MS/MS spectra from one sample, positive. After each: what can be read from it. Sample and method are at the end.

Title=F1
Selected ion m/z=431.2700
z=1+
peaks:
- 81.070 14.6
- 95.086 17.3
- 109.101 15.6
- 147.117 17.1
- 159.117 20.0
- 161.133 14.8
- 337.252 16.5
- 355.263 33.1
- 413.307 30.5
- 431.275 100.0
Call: Fragments with one fitting formula: 161.133 C12H17+, 159.117 C12H15+, 147.117 C11H15+, 109.101 C8H13+, 95.086 C7H11+, 81.070 C6H9+. tR 3.9 min.

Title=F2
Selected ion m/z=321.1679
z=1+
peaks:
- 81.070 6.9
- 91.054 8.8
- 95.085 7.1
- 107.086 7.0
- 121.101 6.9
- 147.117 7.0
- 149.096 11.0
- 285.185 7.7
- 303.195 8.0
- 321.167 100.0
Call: C18H25O5+; most likely C18H24O5 as [M+H]+. No structure assigned. A better scan would help confirm this. tR 3.9 min.
Annotated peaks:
  321.167: precursor
  149.096: C10H13O+
  147.117: C11H15+
  107.086: C8H11+
  95.085: C7H11+
  91.054: C7H7+
  81.070: C6H9+

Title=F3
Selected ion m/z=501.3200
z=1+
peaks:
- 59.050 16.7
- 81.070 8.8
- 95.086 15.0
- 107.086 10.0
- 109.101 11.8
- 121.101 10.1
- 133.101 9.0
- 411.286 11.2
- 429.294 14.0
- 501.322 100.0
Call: Ion formula probably C30H45O6+. A better scan would help confirm this. tR 4.0 min.
Annotated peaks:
  501.322: precursor
  411.286: C27H39O3+ (C3H6O3 lost)
  109.101: C8H13+
  107.086: C8H11+
  95.086: C7H11+
  81.070: C6H9+
  59.050: C3H7O+

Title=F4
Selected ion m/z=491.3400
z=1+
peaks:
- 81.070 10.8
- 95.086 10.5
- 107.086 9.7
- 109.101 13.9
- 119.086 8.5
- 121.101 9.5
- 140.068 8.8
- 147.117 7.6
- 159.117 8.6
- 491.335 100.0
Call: Ion formula probably C29H47O6+. This ion alone may not settle the call. tR 3.8 min.
Annotated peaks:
  491.335: precursor
  159.117: C12H15+
  147.117: C11H15+
  119.086: C9H11+
  109.101: C8H13+
  107.086: C8H11+
  95.086: C7H11+
  81.070: C6H9+

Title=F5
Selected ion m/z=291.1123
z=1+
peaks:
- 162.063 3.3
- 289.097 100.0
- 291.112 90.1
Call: Tentative formulas, best first: C10H19N4O4S+ (93% of fragment height). tR 3.8 min.

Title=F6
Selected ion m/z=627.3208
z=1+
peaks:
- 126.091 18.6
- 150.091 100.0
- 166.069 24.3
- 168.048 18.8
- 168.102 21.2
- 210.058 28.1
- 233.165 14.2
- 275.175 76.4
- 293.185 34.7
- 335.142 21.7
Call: Ion formula probably C33H47N4O6S+. tR 4.0 min.
Annotated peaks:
  293.185: C16H25N2O3+
  275.175: C16H23N2O2+
  233.165: C14H21N2O+
  210.058: C10H12NO2S+
  168.102: C9H14NO2+
  168.048: C8H10NOS+
  166.069: C9H12NS+
  150.091: C9H12NO+
  126.091: C7H12NO+

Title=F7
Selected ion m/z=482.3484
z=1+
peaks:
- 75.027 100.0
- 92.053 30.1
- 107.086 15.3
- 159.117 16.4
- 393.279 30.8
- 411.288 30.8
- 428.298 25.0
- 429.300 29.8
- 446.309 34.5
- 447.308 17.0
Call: Ion formula C27H48NO6+; adduct and structure open. Likely class: Steroids and steroid derivatives. A better scan would help confirm this. tR 4.0 min.
Annotated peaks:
  447.308: C27H43O5+ (H2O + NH3 lost)
  429.300: C27H41O4+ (2 H2O + NH3 lost)
  428.298: C23H42NO6+ (C4H6 lost)
  411.288: C27H39O3+ (H9NO3 lost)
  393.279: C27H37O2+ (H11NO4 lost)
  159.117: C12H15+
  107.086: C8H11+

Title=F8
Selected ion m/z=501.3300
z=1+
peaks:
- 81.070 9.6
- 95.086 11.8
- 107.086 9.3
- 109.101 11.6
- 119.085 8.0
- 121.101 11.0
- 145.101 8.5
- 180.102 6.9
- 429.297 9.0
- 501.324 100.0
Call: Fragments with one fitting formula: 145.101 C11H13+, 119.085 C9H11+, 109.101 C8H13+, 107.086 C8H11+, 95.086 C7H11+, 81.070 C6H9+. Tentative formulas, best first: C29H45N2O5+ (100% of fragment height). tR 3.8 min.

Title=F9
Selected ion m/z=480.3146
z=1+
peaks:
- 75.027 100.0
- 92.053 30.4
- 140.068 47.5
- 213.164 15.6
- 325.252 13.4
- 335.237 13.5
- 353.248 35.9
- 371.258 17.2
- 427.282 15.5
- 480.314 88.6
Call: Ion formula probably C27H46NO4S+. tR 3.8 min.
Annotated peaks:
  480.314: precursor
  371.258: C24H35O3+
  353.248: C24H33O2+
  335.237: C24H31O+
  325.252: C23H33O+
  213.164: C16H21+
  92.053: C3H10NS+
  75.027: C3H7S+
Chance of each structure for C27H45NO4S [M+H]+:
  CSCCNC(=O)CCC(C)C1CCC2C3C(O)CC4CC(O)CCC4(C)C3CC(=O)C12C (in silico) (17%)
  other (83%)

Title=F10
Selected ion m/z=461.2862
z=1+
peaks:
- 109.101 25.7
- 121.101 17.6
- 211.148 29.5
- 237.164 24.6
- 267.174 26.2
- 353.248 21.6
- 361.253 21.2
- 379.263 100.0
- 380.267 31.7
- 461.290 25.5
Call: Ion formula probably C27H41O6+. A better scan would help confirm this. tR 4.0 min.
Annotated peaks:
  461.290: precursor
  379.263: C26H35O2+ (CH6O4 lost)
  361.253: C26H33O+
  353.248: C24H33O2+
  267.174: C19H23O+
  237.164: C18H21+
  211.148: C16H19+
  109.101: C8H13+

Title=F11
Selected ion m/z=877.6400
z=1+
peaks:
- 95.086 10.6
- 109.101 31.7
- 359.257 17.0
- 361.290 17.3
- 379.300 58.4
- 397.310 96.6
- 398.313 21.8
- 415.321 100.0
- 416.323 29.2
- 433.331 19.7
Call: Fragments with one fitting formula: 109.101 C8H13+, 95.086 C7H11+. tR 3.9 min.

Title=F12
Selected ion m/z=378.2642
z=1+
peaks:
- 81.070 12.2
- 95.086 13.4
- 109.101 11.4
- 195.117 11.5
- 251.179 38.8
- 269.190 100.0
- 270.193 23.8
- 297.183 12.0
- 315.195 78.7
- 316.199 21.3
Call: C22H36NO4+; most likely C22H32O4 as [M+NH4]+. No structure assigned. tR 4.0 min.
Annotated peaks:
  315.195: C20H27O3+ (C2H9NO lost)
  297.183: C20H25O2+ (C2H11NO2 lost)
  269.190: C19H25O+
  251.179: C19H23+
  195.117: C15H15+
  109.101: C8H13+
  95.086: C7H11+
  81.070: C6H9+

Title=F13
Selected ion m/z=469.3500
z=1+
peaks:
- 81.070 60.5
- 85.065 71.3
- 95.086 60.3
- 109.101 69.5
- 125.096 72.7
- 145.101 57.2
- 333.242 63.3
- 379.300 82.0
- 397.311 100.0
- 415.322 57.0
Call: C27H49O6+; most likely C27H48O6 as [M+H]+. No structure assigned. A better scan would help confirm this. tR 3.8 min.
Annotated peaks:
  415.322: C27H43O3+ (3 H2O lost)
  397.311: C27H41O2+ (H8O4 lost)
  379.300: C27H39O+ (H10O5 lost)
  145.101: C11H13+
  125.096: C8H13O+
  109.101: C8H13+
  95.086: C7H11+
  85.065: C5H9O+
  81.070: C6H9+

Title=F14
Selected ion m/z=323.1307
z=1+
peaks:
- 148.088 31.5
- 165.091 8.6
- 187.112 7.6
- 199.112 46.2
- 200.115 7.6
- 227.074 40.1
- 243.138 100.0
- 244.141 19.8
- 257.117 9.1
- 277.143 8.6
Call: Tentative formulas, best first: C17H23O4S+ (90% of fragment height). tR 3.8 min.

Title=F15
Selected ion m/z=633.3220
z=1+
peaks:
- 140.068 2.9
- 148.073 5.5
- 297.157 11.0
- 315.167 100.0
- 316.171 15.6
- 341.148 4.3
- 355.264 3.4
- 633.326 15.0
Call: Ion formula probably C33H46N4NaO7+. This ion alone may not settle the call. tR 3.9 min.
Annotated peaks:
  633.326: precursor
  148.073: C7H11NNaO+

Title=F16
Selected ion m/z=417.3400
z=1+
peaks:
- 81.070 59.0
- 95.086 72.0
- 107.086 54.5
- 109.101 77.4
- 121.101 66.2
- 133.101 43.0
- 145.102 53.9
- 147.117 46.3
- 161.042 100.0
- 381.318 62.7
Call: Mass differences fit 2 H2O to 381.318. Tentative formulas, best first: C24H49O3S+ (100% of fragment height). The first would be C24H48O3S as [M+H]+. Assuming C24H49O3S+: fragments: 381.318 C24H45OS+, 147.117 C11H15+, 145.102 C11H13+, 109.101 C8H13+, 107.086 C8H11+, 95.086 C7H11+, 81.070 C6H9+. tR 3.8 min.

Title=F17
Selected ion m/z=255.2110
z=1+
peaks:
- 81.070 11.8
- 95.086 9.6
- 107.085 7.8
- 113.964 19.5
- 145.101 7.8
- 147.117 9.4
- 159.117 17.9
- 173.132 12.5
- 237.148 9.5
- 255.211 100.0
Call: Ion formula C19H27+; adduct and structure open. tR 4.0 min.
Annotated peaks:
  255.211: precursor
  173.132: C13H17+ (C6H10 lost)
  159.117: C12H15+ (C7H12 lost)
  147.117: C11H15+
  145.101: C11H13+
  107.085: C8H11+
  95.086: C7H11+
  81.070: C6H9+

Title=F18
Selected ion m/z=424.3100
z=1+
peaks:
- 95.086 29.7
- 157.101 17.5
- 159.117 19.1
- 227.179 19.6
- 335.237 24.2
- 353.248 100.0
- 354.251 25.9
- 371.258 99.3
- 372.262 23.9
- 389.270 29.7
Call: Fragments with one fitting formula: 159.117 C12H15+, 157.101 C12H13+, 95.086 C7H11+. tR 3.9 min.

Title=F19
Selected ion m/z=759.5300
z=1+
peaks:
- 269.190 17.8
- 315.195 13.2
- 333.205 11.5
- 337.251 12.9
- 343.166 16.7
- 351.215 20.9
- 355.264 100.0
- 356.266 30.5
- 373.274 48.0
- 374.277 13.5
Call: No annotation. tR 3.8 min.

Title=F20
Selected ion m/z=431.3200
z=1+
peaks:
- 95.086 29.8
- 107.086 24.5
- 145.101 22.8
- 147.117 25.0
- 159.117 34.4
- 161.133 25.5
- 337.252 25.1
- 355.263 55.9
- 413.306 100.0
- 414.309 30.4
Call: [M+H-2H2O]+ of C27H46O6; probably CC(CCCC(CO)C(=O)O)C1CCC2C3C(O)CC4CC(O)CCC4(C)C3CC(O)C12C or a near isomer. Likely class: Steroids and steroid derivatives. tR 3.9 min.
Annotated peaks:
  413.306: C27H41O3+ (H2O lost)
  355.263: C24H35O2+ (C3H8O2 lost)
  337.252: C24H33O+ (C3H10O3 lost)
  161.133: C12H17+
  159.117: C12H15+
  147.117: C11H15+
  145.101: C11H13+
  107.086: C8H11+
  95.086: C7H11+
Chance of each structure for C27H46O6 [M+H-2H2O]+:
  CC(CCCC(CO)C(=O)O)C1CCC2C3C(O)CC4CC(O)CCC4(C)C3CC(O)C12C (31%)
  CC(CCC(O)C(C)C(=O)O)C1CCC2C3C(O)CC4CC(O)CCC4(C)C3CC(O)C12C (7%)
  CC(CC(O)CC(C)C1CCC2C3C(O)CC4CC(O)CCC4(C)C3CC(O)C12C)C(=O)O (4%)
  other (58%)

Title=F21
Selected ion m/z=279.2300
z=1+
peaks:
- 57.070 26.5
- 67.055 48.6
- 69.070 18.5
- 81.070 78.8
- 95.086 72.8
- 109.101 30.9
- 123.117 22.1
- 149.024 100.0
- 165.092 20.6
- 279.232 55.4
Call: Ion formula C18H31O2+; adduct and structure open. Likely class: Fatty Acyls. tR 4.0 min.
Annotated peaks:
  279.232: precursor
  165.092: C10H13O2+
  123.117: C9H15+
  109.101: C8H13+
  95.086: C7H11+
  81.070: C6H9+
  69.070: C5H9+
  67.055: C5H7+
  57.070: C4H9+

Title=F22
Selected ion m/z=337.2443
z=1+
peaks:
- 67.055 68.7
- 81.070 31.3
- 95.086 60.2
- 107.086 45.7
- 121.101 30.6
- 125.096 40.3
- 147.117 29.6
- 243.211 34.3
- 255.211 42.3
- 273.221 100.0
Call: Fragments with one fitting formula: 107.086 C8H11+, 95.086 C7H11+, 81.070 C6H9+, 67.055 C5H7+. tR 3.8 min.

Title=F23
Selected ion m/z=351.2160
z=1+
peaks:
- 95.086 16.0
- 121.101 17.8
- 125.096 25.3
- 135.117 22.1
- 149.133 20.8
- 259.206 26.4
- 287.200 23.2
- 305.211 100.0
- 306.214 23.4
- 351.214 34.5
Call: C20H31O5+; most likely C20H30O5 as [M+H]+. No structure assigned. A better scan would help confirm this. tR 4.0 min.
Annotated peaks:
  351.214: precursor
  305.211: C19H29O3+ (CH2O2 lost)
  287.200: C19H27O2+ (CH2O2 + H2O lost)
  259.206: C18H27O+ (C2H4O4 lost)
  149.133: C11H17+
  135.117: C10H15+
  125.096: C8H13O+
  95.086: C7H11+
Chance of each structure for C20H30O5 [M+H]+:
  CC1C(=O)C23CC(O)C4C(C)(C(=O)O)CCCC4(C)C2(O)CCC1C3 (15%)
  CC(C)C1(OO)C=C2C(=O)CC3C(C)(C(=O)O)CCCC3(C)C2CC1 (4%)
  other (81%)

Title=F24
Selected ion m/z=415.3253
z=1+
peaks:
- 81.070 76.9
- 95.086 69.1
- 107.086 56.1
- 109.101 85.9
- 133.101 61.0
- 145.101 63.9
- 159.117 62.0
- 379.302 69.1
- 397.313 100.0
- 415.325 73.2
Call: Mass differences fit H2O to 397.313. Fragments with one fitting formula: 159.117 C12H15+, 145.101 C11H13+, 109.101 C8H13+, 107.086 C8H11+, 95.086 C7H11+, 81.070 C6H9+. Tentative formulas, best first: C24H47O3S+ (96% of fragment height). tR 3.8 min.

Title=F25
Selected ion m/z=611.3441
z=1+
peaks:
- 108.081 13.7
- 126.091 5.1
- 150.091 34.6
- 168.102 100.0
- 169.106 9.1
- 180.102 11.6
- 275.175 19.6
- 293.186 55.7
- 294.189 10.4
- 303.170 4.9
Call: Ion formula probably C33H47N4O7+. tR 3.9 min.
Annotated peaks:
  303.170: C17H23N2O3+
  293.186: C16H25N2O3+
  275.175: C16H23N2O2+
  180.102: C10H14NO2+
  168.102: C9H14NO2+
  150.091: C9H12NO+
  126.091: C7H12NO+
  108.081: C7H10N+

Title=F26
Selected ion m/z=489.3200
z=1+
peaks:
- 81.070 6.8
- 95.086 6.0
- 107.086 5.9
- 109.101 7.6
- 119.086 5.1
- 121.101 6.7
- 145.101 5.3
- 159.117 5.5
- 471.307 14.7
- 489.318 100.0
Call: C27H46NaO6+; most likely C27H46O6 as [M+Na]+. No structure assigned. tR 3.9 min.
Annotated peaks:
  489.318: precursor
  471.307: C27H44NaO5+ (H2O lost)
  159.117: C12H15+
  145.101: C11H13+
  119.086: C9H11+
  109.101: C8H13+
  107.086: C8H11+
  95.086: C7H11+
  81.070: C6H9+

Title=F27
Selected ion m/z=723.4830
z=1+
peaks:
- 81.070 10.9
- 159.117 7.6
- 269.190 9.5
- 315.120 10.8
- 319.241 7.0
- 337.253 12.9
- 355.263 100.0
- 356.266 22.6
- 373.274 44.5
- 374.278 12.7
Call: Fragments with one fitting formula: 159.117 C12H15+, 81.070 C6H9+. tR 3.8 min.

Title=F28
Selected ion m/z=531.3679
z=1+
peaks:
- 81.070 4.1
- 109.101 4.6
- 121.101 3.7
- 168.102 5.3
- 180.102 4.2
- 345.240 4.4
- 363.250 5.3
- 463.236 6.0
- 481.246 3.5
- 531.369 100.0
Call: Ion formula probably C32H51O6+. A better scan would help confirm this. tR 3.9 min.
Annotated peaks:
  531.369: precursor
  345.240: C22H33O3+
  109.101: C8H13+
  81.070: C6H9+

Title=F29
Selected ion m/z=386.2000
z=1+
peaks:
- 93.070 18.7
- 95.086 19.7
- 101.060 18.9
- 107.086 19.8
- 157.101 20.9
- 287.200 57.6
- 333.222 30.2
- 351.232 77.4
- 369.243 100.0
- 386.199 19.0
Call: Fragments with one fitting formula: 157.101 C12H13+, 107.086 C8H11+, 95.086 C7H11+, 93.070 C7H9+. tR 3.8 min.

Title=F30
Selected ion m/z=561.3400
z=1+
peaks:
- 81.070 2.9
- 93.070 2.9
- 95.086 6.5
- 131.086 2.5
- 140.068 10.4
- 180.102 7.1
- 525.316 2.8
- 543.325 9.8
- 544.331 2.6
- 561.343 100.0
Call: Ion formula probably C30H50NaO8+. A better scan would help confirm this. tR 3.8 min.
Annotated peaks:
  561.343: precursor
  543.325: C30H48NaO7+ (H2O lost)
  131.086: C10H11+
  95.086: C7H11+
  93.070: C7H9+
  81.070: C6H9+

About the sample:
Organism or sample type: Rattus norvegicus
MS platform: Q Exactive
Run details: material: feces
Data set: ONR RatStudy
Repository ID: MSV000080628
